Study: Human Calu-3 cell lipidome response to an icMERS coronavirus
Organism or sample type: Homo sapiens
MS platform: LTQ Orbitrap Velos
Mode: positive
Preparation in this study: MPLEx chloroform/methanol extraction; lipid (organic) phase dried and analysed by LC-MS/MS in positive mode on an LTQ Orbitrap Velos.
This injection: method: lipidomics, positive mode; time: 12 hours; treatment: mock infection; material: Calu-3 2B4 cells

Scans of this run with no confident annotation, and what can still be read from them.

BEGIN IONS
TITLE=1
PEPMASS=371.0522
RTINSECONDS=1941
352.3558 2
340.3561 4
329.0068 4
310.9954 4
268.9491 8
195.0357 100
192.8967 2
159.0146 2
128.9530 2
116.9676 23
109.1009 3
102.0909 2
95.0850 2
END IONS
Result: Likely metal adduct ion.

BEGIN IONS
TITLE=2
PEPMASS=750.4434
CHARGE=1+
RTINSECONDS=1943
750.4426 100 C44H61N3NaO6+ precursor
588.3401 1
532.2773 17 C29H39N3NaO5+
370.1730 7 C18H25N3NaO4+
314.1106 17 C14H17N3NaO4+
241.1556 2 C15H22NaO+
219.1739 5 C15H23O+
185.0933 1 C11H14NaO+
184.0731 2 C10H11NNaO+
152.0064 2 C3H3N3NaO3+
128.9532 1
END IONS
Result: C44H61N3NaO6+; most likely C44H61N3O6 as [M+Na]+. No structure assigned.
Possible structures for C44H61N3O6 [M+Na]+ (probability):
  CC(C)(C)c1cc(Cn2c(=O)n(Cc3cc(C(C)(C)C)c(O)c(C(C)(C)C)c3)c(=O)n(Cc3cc(C(C)(C)C)c(O)c(C(C)(C)C)c3)c2=O)ccc1O: 0.24
  CCCCc1cc(O)ccc1Cn1c(=O)n(Cc2cc(CCCC)c(O)c(CCCC)c2)c(=O)n(Cc2cc(CCCC)c(O)c(CCCC)c2)c1=O: 0.03
  not listed: 0.73

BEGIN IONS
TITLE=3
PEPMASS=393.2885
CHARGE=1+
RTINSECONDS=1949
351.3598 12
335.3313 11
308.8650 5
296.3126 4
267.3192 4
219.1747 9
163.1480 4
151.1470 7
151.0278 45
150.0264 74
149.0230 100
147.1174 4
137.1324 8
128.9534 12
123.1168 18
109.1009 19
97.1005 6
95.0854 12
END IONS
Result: By mass alone: 137.1324 C10H17+, 123.1168 C9H15+, 109.1009 C8H13+, 97.1005 C7H13+, 95.0854 C7H11+. Formula: undetermined. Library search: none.

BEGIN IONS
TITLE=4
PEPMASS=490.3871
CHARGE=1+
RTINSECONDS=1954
490.3870 17 C30H52NO4+ precursor
425.0784 2
416.7750 2
334.6908 2
225.8775 2
216.9951 2
184.0724 4
131.8897 2
128.9527 5
100.1117 100 C6H14N+
95.9672 2
93.0565 2
END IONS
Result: Best ion formula, uncertain: C30H52NO4+. This scan alone may not settle the call.

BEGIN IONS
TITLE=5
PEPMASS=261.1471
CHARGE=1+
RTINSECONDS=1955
243.2105 52
185.9499 16
173.2198 13
173.1307 21
163.1488 16 C12H19+ loss of C4H2O3
158.0905 15
149.1319 16 C11H17+
144.0797 14
139.1093 14
135.1164 35 C10H15+
135.0802 100 C9H11O+
121.1016 28 C9H13+
END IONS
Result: Best ion formula, uncertain: C16H21O3+. This scan alone may not settle the call.

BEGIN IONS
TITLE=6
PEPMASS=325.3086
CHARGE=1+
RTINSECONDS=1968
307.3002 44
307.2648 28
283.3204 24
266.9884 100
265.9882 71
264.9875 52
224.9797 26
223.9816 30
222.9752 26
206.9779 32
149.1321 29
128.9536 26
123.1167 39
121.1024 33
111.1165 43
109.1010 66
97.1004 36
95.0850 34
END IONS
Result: C21H41O2+; most likely C21H40O2 as [M+H]+. No structure assigned.

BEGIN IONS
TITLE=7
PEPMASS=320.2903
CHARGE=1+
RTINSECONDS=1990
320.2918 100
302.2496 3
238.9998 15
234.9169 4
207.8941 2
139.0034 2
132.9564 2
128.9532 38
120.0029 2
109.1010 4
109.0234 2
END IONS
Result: Best ion formula, uncertain: C19H39NNaO+. This ion alone may not settle the call.

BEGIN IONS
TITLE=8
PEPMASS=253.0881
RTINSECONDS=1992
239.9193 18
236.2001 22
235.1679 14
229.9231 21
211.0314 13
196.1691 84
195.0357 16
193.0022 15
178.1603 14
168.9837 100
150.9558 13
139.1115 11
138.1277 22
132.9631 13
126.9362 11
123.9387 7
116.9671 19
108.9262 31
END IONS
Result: By mass alone: 139.1115 C9H15O+. Formula: undetermined. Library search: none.

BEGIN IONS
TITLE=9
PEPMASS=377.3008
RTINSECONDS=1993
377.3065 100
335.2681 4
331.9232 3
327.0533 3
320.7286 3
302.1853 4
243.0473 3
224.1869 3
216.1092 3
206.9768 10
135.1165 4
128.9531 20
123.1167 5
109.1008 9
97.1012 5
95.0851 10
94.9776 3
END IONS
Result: By mass alone: 135.1165 C10H15+, 123.1167 C9H15+, 109.1008 C8H13+, 97.1012 C7H13+, 95.0851 C7H11+. Formula: undetermined. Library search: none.

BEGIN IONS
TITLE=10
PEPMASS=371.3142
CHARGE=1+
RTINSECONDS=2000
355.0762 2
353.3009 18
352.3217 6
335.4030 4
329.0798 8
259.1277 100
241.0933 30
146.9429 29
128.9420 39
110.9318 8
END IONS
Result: The ion is C22H43O4+. This scan alone may not settle the call. Some main peaks are unassigned, so the spectrum may be mixed.

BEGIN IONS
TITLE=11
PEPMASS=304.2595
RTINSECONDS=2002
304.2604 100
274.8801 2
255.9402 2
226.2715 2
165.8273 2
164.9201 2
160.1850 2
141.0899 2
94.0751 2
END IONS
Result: The ion is C18H35NNaO+. This ion alone may not settle the call.

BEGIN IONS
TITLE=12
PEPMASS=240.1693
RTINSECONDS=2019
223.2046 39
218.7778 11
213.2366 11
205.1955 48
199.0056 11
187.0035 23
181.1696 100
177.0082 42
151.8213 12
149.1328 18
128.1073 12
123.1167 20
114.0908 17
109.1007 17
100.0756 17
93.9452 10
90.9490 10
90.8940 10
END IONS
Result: By mass alone: 128.1073 C7H14NO+, 123.1167 C9H15+, 109.1007 C8H13+, 100.0756 C5H10NO+. Formula: undetermined. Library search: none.

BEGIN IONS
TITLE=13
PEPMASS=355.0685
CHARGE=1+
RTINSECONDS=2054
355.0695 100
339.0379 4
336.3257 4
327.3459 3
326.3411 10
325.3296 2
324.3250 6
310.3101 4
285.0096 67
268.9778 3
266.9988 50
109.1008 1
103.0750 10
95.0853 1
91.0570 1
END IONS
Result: Likely siloxane background ion.

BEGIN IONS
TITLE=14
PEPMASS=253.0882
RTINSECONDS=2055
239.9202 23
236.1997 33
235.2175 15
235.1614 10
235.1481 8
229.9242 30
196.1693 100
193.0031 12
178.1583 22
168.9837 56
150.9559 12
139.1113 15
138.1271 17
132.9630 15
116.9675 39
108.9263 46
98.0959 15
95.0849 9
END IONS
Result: By mass alone: 95.0849 C7H11+. Formula: undetermined. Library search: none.

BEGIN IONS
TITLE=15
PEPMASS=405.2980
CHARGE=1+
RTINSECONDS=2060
388.2221 5
387.3712 7
387.3264 4
332.3053 4
234.9144 8
177.1646 6
164.9200 6
163.1485 7 C12H19+
153.0904 4 C9H13O2+
149.0231 100 C8H5O3+
137.0962 5 C9H13O+
135.1161 8 C10H15+
128.9536 19
123.1166 11 C9H15+
111.1164 6 C8H15+
109.1007 12 C8H13+
97.1010 5 C7H13+
95.0853 8 C7H11+
END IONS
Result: Best ion formula, uncertain: C25H41O4+.

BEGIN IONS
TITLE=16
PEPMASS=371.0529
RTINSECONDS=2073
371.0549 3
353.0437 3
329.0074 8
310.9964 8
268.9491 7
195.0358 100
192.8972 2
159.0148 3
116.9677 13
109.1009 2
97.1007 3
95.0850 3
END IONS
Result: Likely metal adduct ion.

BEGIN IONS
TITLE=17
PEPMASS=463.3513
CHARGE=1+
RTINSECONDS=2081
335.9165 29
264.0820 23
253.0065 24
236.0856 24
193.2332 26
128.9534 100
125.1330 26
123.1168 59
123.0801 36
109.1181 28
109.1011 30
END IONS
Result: Best ion formula, uncertain: C27H47N2O4+. This scan alone may not settle the call.

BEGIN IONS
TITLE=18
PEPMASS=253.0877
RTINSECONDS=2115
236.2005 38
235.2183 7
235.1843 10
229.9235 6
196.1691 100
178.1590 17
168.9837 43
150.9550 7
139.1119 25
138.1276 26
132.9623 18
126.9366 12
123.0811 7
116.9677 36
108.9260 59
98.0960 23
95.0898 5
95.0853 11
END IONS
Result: By mass alone: 139.1119 C9H15O+, 95.0853 C7H11+. Formula: undetermined. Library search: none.

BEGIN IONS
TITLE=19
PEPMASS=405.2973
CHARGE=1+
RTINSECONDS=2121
387.3729 3
296.7654 2
164.9222 3
149.0556 3
149.0230 100 C8H5O3+
137.1329 3
135.9245 2
128.9531 8
123.1164 4
121.1008 3
109.1009 6 C8H13+
107.0847 4 C8H11+
97.1007 3
95.0851 4
END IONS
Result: Best ion formula, uncertain: C25H41O4+. Class: Benzene and substituted derivatives.

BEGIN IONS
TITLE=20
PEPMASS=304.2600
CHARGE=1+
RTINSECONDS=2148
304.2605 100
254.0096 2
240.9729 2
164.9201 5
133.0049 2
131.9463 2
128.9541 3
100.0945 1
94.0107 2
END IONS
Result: The ion is C18H35NNaO+. This ion alone may not settle the call.

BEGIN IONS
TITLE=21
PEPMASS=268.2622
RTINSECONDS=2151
268.2630 100 C17H34NO+ precursor
251.2367 21 C17H31O+ loss of NH3
237.9208 25
233.2263 27 C17H29+ loss of H2O + NH3
227.9253 40
163.1481 8
149.1322 12
135.1167 13 C10H15+
128.9529 7
128.1068 12 C7H14NO+
121.1010 12 C9H13+
114.0911 13 C6H12NO+
111.1165 8 C8H15+
111.0801 9 C7H11O+
109.1009 9 C8H13+
100.0753 8 C5H10NO+
97.1008 19 C7H13+
95.0852 9 C7H11+
END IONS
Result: The ion is C17H34NO+.

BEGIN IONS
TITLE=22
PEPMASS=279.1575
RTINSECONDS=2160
262.2237 30
261.2171 23
205.1534 11
191.1041 15
184.8335 13
173.1301 14
152.8129 11
149.0232 100 C8H5O3+
140.0908 17
137.1744 13
121.1006 22 C9H13+
110.0444 11
109.1010 44 C8H13+
95.0850 29 C7H11+
94.9384 12
END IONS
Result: C16H23O4+; most likely C16H22O4 as [M+H]+. No structure assigned. Class: Benzene and substituted derivatives.
Possible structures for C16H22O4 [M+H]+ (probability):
  Dibutyl phthalate, CCCCOC(=O)c1ccccc1C(=O)OCCCC: 0.09
  Octyl hydrogen phthalate, CCCCCCCCOC(=O)c1ccccc1C(=O)O: 0.04
  Diisobutyl phthalate, CC(C)COC(=O)c1ccccc1C(=O)OCC(C)C: 0.03
  not listed: 0.84

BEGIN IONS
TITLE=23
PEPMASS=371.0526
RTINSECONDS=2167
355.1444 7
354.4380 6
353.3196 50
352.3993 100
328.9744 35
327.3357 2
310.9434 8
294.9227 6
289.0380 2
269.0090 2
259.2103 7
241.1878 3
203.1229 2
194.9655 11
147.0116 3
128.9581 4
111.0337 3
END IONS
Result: Likely metal adduct ion. This scan alone may not settle the call.

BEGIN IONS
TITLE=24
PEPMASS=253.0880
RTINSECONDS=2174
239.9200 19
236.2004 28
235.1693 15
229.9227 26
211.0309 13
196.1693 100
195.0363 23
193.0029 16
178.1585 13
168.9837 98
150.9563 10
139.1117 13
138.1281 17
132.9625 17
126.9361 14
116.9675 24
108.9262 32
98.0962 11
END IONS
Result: By mass alone: 139.1117 C9H15O+. Formula: undetermined. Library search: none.

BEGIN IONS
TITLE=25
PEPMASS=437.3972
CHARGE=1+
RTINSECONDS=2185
419.3531 7
383.3169 20
365.3047 100 C23H41O3+ loss of C5H12
347.3223 34
329.3597 3
295.2473 2
281.1938 3
269.2566 3
255.1967 2
253.1155 2
239.2057 2
111.0047 2
97.0306 2
END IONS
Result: Best ion formula, uncertain: C28H53O3+. This scan alone may not settle the call.
